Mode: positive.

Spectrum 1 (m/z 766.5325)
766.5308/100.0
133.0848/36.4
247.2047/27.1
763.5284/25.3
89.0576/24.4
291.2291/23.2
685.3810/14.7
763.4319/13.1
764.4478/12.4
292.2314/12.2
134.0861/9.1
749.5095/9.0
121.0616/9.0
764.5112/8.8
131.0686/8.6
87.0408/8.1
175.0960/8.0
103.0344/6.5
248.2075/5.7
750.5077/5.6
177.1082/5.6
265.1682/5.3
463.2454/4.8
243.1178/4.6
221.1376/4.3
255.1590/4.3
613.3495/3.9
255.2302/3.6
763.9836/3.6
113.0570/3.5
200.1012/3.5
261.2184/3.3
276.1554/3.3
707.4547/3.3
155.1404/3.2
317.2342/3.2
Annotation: Fragments: 247.2047 C17H27O+, 175.0960 C8H15O4+. Ion formula probably C39H76NO13+. Observed at 380 s.

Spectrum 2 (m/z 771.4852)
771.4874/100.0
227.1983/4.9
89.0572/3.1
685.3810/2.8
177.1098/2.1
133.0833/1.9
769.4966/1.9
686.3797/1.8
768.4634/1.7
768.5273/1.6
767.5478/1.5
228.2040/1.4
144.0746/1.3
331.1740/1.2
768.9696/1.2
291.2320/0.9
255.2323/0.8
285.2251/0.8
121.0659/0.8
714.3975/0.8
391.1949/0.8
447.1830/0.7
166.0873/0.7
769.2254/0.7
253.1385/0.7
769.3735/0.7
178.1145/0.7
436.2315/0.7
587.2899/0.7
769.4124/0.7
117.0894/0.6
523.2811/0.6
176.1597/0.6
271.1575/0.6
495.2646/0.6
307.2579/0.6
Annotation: Ion formula probably C39H72NaO13+. This scan alone may not settle the call. Observed at 379 s.

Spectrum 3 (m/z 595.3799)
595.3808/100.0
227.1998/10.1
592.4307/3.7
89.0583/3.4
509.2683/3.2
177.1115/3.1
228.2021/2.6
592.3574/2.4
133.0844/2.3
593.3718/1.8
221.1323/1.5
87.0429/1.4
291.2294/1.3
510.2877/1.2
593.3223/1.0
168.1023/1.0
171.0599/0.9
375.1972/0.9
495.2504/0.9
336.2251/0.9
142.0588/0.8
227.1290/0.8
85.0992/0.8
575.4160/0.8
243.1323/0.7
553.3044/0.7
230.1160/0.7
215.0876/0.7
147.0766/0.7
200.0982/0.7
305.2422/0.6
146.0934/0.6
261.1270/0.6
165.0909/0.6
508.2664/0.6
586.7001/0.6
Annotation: Ion formula probably C31H56NaO9+. This scan alone may not settle the call. Confidence 0.72. Observed at 382 s.
Possible structures for C31H56O9 [M+Na]+ (probability): CCCCCCCCCc1ccc(OCCOCCOCCOCCOCCOCCOCCOCCO)cc1: 0.19; CCCCCCC(C)(C)c1ccc(OCCOCCOCCOCCOCCOCCOCCOCCO)cc1: 0.11; none of these: 0.70

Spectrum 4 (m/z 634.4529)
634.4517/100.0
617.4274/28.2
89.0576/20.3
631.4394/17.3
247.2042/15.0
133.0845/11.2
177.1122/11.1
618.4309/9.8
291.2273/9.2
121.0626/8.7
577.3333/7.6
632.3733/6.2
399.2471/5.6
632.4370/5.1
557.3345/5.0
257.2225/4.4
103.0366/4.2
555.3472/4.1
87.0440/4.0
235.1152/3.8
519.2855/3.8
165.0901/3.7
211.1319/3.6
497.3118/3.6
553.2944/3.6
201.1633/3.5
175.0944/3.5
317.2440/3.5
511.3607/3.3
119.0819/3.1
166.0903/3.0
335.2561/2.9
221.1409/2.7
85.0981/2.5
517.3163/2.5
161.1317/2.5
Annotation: Composition C33H64NO10+; not identified further. This scan alone may not settle the call. Observed at 382 s.

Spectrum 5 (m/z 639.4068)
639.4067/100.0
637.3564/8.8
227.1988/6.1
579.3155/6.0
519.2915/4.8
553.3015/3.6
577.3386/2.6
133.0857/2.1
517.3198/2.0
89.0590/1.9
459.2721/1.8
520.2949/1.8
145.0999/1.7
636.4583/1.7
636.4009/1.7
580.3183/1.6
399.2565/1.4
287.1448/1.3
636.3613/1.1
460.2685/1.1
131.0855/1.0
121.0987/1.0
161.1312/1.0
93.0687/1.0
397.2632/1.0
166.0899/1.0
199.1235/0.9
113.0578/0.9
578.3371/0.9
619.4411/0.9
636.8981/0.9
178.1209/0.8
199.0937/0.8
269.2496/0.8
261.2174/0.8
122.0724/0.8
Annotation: Ion formula probably C35H59O10+. This scan alone may not settle the call. Observed at 383 s.

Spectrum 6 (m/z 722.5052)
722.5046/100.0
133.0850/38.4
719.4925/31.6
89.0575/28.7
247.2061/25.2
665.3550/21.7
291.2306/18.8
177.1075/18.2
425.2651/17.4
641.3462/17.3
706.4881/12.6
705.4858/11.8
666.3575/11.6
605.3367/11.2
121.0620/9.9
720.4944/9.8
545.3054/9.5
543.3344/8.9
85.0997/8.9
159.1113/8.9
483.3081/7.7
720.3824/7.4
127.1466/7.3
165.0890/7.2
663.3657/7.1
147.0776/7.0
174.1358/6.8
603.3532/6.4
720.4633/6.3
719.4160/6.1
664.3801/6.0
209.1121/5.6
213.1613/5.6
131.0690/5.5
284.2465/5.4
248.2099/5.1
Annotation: Assigned ions: 543.3344 C25H51O12+, 291.2306 C19H31O2+, 247.2061 C17H27O+, 131.0690 C6H11O3+. Likely CCCCCCCCCc1ccc(OCCOCCOCCOCCOCCOCCOCCOCCOCCOCCOCCO)cc1 (C37H68O12, [M+NH4]+). Observed at 380 s.

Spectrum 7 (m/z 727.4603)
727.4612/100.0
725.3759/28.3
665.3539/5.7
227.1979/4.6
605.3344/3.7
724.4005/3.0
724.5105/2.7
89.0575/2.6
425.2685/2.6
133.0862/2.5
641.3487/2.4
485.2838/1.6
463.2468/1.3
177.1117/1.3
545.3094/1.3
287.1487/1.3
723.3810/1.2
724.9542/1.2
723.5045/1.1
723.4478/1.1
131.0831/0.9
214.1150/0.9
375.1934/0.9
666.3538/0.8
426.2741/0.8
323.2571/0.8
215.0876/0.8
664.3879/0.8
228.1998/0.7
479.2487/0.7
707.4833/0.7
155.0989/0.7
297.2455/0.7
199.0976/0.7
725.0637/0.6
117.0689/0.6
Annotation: Composition C37H68NaO12+; not identified further. This ion alone may not settle the call. Observed at 381 s.

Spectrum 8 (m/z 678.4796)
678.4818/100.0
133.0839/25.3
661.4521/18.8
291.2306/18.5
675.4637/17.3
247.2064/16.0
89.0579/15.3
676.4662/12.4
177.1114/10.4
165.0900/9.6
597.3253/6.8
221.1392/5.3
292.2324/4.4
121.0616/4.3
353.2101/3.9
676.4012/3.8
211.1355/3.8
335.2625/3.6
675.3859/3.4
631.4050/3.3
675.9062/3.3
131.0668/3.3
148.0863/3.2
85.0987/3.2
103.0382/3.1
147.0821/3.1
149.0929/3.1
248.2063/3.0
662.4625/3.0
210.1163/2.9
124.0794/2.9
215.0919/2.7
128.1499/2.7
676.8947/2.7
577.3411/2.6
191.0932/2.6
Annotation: Composition C35H68NO11+; not identified further. This scan alone may not settle the call. Observed at 381 s.

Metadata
Source: Homo sapiens
Mass spectrometer: maXis impact HD
Study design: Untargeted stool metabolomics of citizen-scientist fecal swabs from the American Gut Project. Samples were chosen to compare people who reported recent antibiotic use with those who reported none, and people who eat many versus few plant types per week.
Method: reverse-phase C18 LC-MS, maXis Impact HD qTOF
Material: stool (fecal swab)
Extract: 90% ethanol-water
Title: American Gut Phase 1 - Metabolomics
Tags: human, stool, fecal, metabolome
Repository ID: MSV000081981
